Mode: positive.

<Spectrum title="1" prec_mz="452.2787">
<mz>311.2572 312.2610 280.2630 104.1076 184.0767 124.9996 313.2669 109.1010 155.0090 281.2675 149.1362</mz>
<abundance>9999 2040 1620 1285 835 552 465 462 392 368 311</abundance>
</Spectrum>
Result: The ion is C21H43NO7P+. This scan alone may not settle the call. RT 400 s.

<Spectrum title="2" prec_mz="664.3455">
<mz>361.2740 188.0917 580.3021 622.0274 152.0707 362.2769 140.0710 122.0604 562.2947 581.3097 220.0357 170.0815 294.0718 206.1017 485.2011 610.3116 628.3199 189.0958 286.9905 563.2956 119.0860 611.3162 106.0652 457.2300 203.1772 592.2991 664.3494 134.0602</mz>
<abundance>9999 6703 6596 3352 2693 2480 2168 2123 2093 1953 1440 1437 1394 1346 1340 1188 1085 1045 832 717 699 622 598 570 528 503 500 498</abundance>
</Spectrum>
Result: Assigned ions: 188.0917 C8H14NO4+, 152.0707 C8H10NO2+, 140.0710 C7H10NO2+. Ion C31H55NO12P+, likely [M+H]+ of C31H54NO12P; structure open. Estimated probability 0.81. RT 405 s.
Ranked candidates for C31H54NO12P [M+H]+: 0.13 CCCCCC=CCC=CCC=CCC=CCCCC(=O)OC(CO)COP(=O)(O)OCCNCC1(O)OCC(O)C(O)C1O (in silico); 0.06 CCCCCC=CCC=CCC=CCC=CCCCC(=O)OCC(O)COP(=O)(O)OCCNCC1(O)OCC(O)C(O)C1O (in silico); 0.81 other

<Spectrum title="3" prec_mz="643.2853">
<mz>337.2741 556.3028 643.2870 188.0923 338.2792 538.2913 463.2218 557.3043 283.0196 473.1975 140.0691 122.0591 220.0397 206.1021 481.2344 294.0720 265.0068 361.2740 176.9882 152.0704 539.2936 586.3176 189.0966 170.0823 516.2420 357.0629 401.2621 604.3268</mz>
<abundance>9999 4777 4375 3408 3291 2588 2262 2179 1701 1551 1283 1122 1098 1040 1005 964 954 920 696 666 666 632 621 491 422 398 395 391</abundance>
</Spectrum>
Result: Precursor loses C6H10O5 to 481.2344. Ion C29H49NaO12P+, likely [M+Na]+ of C29H49O12P; structure open. RT 406 s.

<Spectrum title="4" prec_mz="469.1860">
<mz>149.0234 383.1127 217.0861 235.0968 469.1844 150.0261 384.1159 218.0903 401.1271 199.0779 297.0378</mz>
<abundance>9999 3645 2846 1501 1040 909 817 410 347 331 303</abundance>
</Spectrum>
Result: Fragments: 217.0861 C13H13O3+, 149.0234 C8H5O3+. Tentative composition C26H29O8+. Estimated probability 0.58. RT 452 s.
Ranked candidates for C26H28O8 [M+H]+: 0.36 CC1(C)COC(=O)c2ccccc2C(=O)OCC(C)(C)COC(=O)c2ccccc2C(=O)OC1; 0.08 CC1(C)COC(=O)c2ccc(cc2)C(=O)OCC(C)(C)COC(=O)c2ccc(cc2)C(=O)OC1; 0.06 CC1(C)COC(=O)c2cccc(c2)C(=O)OCC(C)(C)COC(=O)c2cccc(c2)C(=O)OC1; 0.50 other

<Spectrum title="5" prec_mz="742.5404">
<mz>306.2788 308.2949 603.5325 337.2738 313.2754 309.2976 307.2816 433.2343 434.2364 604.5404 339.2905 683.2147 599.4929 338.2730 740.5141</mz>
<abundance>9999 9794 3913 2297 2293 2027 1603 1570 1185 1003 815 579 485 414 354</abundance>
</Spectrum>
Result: The ion is C41H77NO8P+. This scan alone may not settle the call. RT 501 s.

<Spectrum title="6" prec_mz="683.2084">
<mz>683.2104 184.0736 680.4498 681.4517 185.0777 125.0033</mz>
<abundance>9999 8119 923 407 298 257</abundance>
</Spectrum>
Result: Tentative composition C29H32F3N8NaO5P+. RT 502 s.

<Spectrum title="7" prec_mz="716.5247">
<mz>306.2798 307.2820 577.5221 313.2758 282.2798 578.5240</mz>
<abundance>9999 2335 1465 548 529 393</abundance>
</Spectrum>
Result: Fragment formulas: 577.5221 C37H69O4+, 313.2758 C19H37O3+, 306.2798 C20H36NO+. Ion C39H75NO8P+, likely [M+H]+ of C39H74NO8P; structure open. Likely class: Glycerophospholipids. Estimated probability 0.97. RT 529 s.
Ranked candidates for C39H74NO8P [M+H]+: 0.30 LNAPE 16:0/N-18:2, CCCCCC=CCC=CCCCCCCCC(=O)NCCOP(=O)(O)OCC(O)COC(=O)CCCCCCCCCCCCCCC; 0.08 CCCCCC=CCC=CCCCCCCCC(=O)NCCOP(=O)(O)OCC(COCCCCCCCCCCCCCC)OC(C)=O; 0.04 CCCCCC=CCC=CCCCCCCCC(=O)NCCOP(=O)(O)OCC(COCCCCCCCCCCC(C)C)OC(=O)CC; 0.58 other

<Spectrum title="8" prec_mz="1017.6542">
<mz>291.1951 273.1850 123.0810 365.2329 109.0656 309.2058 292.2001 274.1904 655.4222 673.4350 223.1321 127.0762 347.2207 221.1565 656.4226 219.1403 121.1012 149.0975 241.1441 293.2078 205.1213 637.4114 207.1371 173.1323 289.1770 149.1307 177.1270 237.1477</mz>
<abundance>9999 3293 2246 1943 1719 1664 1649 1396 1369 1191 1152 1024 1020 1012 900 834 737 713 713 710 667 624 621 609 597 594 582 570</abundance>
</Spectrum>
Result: Small ions: 127.0762 C7H11O2+, 123.0810 C8H11O+, 121.1012 C9H13+, 109.0656 C7H9O+. No formula scored well. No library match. RT 530 s.

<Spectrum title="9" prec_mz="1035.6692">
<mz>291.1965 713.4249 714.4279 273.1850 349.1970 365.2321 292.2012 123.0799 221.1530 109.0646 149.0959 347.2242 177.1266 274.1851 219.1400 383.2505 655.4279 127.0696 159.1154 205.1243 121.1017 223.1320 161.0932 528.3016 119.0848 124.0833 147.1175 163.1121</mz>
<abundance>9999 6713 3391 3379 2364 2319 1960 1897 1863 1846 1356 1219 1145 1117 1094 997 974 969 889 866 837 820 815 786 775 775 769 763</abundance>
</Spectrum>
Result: Small ions: 163.1121 C11H15O+, 161.0932 C6H13N2O3+, 147.1175 C11H15+, 121.1017 C9H13+. No formula scored well. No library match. RT 531 s.

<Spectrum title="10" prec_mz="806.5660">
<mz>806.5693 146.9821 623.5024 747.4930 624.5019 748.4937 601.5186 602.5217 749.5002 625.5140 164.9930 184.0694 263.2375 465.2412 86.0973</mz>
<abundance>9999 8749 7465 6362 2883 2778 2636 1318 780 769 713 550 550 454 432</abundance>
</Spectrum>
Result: Fragments: 601.5186 C37H70NaO4+, 164.9930 C2H7NaO5P+, 146.9821 C2H5NaO4P+. Tentative composition C44H82NNaO8P+. Likely class: Glycerophospholipids. Estimated probability 0.74. RT 545 s.

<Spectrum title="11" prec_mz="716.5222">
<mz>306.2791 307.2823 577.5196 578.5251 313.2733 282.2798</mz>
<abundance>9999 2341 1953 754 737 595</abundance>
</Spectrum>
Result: The ion is C39H75NO8P+. RT 562 s.

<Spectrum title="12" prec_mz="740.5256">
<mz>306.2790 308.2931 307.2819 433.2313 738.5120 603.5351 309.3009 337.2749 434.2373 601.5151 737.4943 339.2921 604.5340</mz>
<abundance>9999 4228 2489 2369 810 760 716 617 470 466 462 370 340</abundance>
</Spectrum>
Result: Tentative composition C41H75NO8P+. This scan alone may not settle the call. RT 626 s.

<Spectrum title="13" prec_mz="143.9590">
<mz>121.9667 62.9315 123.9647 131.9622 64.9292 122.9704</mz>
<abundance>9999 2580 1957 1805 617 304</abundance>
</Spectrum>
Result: Reads as inorganic or metal-containing ion. Estimated probability 0.80. RT 629 s.

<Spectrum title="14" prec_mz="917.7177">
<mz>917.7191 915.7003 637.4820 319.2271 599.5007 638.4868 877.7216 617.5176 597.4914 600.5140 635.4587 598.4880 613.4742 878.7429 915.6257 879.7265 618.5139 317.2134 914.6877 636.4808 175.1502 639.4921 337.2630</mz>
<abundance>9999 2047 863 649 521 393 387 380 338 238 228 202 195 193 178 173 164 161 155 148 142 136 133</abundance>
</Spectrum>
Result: Fragment formulas: 637.4820 C39H66NaO5+, 319.2271 C20H31O3+. Tentative composition C57H98NaO7+. RT 653 s.

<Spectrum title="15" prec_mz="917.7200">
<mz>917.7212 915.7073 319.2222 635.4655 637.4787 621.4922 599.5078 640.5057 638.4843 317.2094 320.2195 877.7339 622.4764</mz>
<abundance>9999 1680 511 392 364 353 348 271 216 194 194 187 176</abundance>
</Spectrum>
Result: Assigned ions: 635.4655 C39H64NaO5+, 621.4922 C41H65O4+. Tentative composition C57H98NaO7+. RT 686 s.

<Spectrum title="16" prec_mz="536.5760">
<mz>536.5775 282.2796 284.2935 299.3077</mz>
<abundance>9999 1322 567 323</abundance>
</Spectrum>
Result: Tentative composition C36H74NO+. Estimated probability 0.77. RT 715 s.
Ranked candidates for C36H73NO [M+H]+: 0.09 N-octadecyloctadecan-1-imine oxide, CCCCCCCCCCCCCCCCCC=[N+]([O-])CCCCCCCCCCCCCCCCCC; 0.04 N-octadecyloctadecanamide, CCCCCCCCCCCCCCCCCCNC(=O)CCCCCCCCCCCCCCCCC; 0.87 other

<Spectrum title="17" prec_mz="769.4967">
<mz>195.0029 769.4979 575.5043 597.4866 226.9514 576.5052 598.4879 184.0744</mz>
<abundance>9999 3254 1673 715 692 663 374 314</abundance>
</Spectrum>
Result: Ion C40H75NaO10P+, likely [M+Na]+ of C40H75O10P; structure open. Likely class: Glycerophospholipids. Estimated probability 0.84. RT 788 s.

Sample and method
Source given for the study: food metagenome
Acquired on: maXis
Extract: ethanol-water (19:1)
Setting: solid material, frozen
Material: Ham_smoked_or_cured_canned_NS_as_to_fat_eaten
Method: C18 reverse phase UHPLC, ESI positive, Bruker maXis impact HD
Data set: GFOP - Food - Beverage - Data set 1
